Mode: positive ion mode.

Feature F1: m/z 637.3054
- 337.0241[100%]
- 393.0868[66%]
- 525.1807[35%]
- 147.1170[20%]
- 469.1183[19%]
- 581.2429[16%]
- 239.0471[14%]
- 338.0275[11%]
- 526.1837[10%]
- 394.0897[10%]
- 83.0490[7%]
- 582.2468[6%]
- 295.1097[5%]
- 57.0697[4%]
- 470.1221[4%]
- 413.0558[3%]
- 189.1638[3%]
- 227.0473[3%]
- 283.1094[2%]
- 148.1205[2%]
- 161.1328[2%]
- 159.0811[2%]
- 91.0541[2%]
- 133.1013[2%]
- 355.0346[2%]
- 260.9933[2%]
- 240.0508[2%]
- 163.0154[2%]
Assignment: Likely formula C33H50O8P2 ([M+H]+, ion C33H51O8P2+). Class: Organic phosphoric acids and derivatives. Confidence 0.80. Retention 20.9 min.
Chance of each structure for C33H50O8P2 [M+H]+: 48% CC(C)(C)c1ccc(OP2(=O)OCC3(CO2)COP(=O)(Oc2ccc(C(C)(C)C)cc2C(C)(C)C)OC3)c(C(C)(C)C)c1; 52% not listed

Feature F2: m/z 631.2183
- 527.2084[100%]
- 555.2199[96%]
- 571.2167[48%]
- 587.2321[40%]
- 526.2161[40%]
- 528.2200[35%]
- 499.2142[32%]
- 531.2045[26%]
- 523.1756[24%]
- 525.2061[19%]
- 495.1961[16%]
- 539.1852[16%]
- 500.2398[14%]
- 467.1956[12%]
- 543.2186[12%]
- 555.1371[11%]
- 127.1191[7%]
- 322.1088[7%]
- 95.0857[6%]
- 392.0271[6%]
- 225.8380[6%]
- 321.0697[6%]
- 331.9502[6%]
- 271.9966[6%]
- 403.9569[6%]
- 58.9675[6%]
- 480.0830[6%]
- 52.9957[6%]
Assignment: Best ion formula, uncertain: C36H31N4O7+. This scan alone may not settle the call. Retention 21.2 min.

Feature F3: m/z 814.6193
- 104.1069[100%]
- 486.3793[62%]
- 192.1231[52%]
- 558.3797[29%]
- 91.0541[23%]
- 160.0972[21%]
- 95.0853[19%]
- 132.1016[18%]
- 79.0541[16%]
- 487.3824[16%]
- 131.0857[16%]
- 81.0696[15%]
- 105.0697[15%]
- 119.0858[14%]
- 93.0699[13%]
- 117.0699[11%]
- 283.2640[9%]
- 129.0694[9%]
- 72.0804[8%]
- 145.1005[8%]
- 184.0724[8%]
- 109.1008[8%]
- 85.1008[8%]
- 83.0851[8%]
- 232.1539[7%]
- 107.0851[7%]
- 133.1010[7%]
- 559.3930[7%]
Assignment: Small ions: 160.0972 C7H14NO3+, 104.1069 C5H14NO+, 91.0541 C7H7+. Commonly read as 104.1069 (choline), 91.0541 (benzyl or tropylium), though other structures fit. Retention 21.1 min.

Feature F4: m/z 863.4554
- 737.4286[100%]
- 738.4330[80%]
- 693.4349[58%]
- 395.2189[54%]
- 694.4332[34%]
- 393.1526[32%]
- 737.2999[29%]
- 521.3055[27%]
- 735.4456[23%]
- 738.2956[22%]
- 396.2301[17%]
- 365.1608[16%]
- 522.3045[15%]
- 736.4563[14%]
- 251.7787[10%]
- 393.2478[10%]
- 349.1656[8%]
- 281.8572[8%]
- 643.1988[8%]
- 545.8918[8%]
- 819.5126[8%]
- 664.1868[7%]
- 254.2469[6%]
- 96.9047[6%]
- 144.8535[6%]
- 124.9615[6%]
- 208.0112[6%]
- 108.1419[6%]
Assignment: Likely formula C47H68O13 ([M+Na]+, ion C47H68NaO13+). Another ion of the same compound would help confirm this. Confidence 0.90. Retention 21.0 min.

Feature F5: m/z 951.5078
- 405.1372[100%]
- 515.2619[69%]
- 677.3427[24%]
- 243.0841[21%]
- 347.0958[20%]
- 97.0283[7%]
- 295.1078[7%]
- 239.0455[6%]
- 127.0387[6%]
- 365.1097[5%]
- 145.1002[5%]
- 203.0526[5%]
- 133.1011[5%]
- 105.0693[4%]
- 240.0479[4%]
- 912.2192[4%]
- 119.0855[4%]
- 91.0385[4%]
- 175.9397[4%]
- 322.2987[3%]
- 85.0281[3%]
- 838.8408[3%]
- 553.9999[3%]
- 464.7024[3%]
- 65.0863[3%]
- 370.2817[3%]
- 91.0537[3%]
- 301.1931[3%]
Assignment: Small ions: 127.0387 C6H7O3+, 97.0283 C5H5O2+. Retention 20.9 min.

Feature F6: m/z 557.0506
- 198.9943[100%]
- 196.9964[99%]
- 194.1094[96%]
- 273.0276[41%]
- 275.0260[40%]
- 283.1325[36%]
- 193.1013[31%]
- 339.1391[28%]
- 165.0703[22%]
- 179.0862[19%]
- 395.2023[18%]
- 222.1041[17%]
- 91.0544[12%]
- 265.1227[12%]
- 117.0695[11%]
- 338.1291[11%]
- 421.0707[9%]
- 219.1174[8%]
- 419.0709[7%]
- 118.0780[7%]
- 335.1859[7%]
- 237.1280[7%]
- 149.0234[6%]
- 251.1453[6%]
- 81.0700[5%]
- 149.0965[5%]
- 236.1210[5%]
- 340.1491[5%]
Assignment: Small ions: 165.0703 C13H9+, 117.0695 C9H9+, 91.0544 C7H7+. Retention 21.2 min.

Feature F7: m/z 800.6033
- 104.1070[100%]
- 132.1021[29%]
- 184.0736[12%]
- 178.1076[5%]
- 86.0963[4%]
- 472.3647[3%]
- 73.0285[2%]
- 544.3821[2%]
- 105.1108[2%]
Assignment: Best ion formula, uncertain: C48H82NO8+. Retention 21.2 min.

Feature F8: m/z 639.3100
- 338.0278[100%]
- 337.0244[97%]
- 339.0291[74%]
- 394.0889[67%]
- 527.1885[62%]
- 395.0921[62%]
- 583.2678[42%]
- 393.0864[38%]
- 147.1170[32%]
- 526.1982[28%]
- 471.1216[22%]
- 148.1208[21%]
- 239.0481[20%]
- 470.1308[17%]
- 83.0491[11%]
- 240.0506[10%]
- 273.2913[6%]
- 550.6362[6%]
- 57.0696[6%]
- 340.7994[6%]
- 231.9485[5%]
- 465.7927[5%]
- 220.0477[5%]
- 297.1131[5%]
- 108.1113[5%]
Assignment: Small ions: 147.1170 C11H15+, 83.0491 C5H7O+, 57.0696 C4H9+. Retention 20.9 min.

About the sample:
Source given for the study: environmental samples
Mass spectrometer: Q Exactive
Preparation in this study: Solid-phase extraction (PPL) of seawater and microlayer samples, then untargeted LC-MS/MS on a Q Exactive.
Extract: solid-phase extraction (PPL)
Material: total organic matter
Setting: seaspray mesocosm
Title: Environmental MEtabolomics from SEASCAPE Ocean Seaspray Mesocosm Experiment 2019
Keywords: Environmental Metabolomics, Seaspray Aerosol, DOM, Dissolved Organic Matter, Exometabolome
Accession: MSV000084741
